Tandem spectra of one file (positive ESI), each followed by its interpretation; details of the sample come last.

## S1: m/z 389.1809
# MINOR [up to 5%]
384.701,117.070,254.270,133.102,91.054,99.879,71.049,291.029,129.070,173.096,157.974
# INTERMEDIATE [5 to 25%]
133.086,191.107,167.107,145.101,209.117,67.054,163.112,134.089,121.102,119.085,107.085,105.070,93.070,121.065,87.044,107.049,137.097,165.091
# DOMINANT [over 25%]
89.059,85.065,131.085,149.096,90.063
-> [M+H]+ of C18H28O9; probably 12:4+3O fatty acyl hexoside, O=C(O)CC1CCC(=O)C1CC=CCCOC1OC(CO)C(O)C(O)C1O or a near isomer. Estimated probability 0.76. Elutes at 3.8 min.
Chance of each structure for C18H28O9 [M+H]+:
- 12:4+3O fatty acyl hexoside, O=C(O)CC1CCC(=O)C1CC=CCCOC1OC(CO)C(O)C(O)C1O, p=0.37
- CC=CC(CC1C(=O)CCC1CC(=O)O)OC1OC(CO)C(O)C(O)C1O, p=0.13
- O=C(O)CC1CCC(=O)C1CC=CCCOC1(O)C(CO)OCC(O)C1O, p=0.07
- O=C(O)CC1CCC(=O)C1CC=CCCOC1C(CO)OC(O)C(O)C1O, p=0.06
- O=C(O)CC1CCC(=O)C1CC=CCCOCC1OC(O)C(O)C(O)C1O, p=0.05
- none of these, p=0.32
Annotated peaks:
- 209.117: C12H17O3+
- 191.107: C12H15O2+
- 167.107: C10H15O2+
- 165.091: C10H13O2+
- 163.112: C11H15O+
- 149.096: C10H13O+
- 145.101: C11H13+
- 137.097: C9H13O+
- 133.086: C6H13O3+
- 131.085: C10H11+
- 121.102: C9H13+
- 121.065: C8H9O+
- 119.085: C9H11+
- 117.070: C9H9+
- 107.085: C8H11+
- 107.049: C7H7O+
- 105.070: C8H9+
- 93.070: C7H9+
- 89.059: C4H9O2+
- 87.044: C4H7O2+
- 85.065: C5H9O+
- 67.054: C5H7+

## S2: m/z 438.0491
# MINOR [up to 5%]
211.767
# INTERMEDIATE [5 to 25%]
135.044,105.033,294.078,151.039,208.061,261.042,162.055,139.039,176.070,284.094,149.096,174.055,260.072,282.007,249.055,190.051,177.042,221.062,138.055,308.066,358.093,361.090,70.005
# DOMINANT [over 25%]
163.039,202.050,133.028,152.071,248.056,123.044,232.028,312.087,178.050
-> Ion formula probably C18H17Cl2F3NO4+. Estimated probability 0.58. Elutes at 4.0 min.
Annotated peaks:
- 312.087: C17H16ClF3+•
- 282.007: C13H10Cl2NO2+
- 260.072: C11H12F2NO4+
- 232.028: C10H12Cl2NO+
- 221.062: C9H11F2O4+
- 208.061: C10H10NO4+
- 190.051: C7H9FNO4+
- 176.070: C10H10NO2+
- 162.055: C9H8NO2+
- 135.044: C8H7O2+
- 123.044: C7H7O2+
- 105.033: C7H5O+

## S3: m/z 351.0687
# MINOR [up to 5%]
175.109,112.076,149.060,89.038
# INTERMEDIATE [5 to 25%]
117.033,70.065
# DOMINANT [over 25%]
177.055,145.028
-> Fragments with one fitting formula: 70.065 C4H8N+. Candidate ion formulas, none certain: C11H15N2O11+ 0.08. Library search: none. Elutes at 3.9 min.

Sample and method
Sample origin: Piper
Acquired on: Orbitrap ID-X
Preparation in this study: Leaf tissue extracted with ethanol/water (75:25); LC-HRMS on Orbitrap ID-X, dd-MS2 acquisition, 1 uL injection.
This injection: method: LC-HRMS Orbitrap ID-X, dd-MS2, 1 uL injection; material: leaf; extract: ethanol/water 75:25
Dataset: Piper Plants LC-HRMS Screening
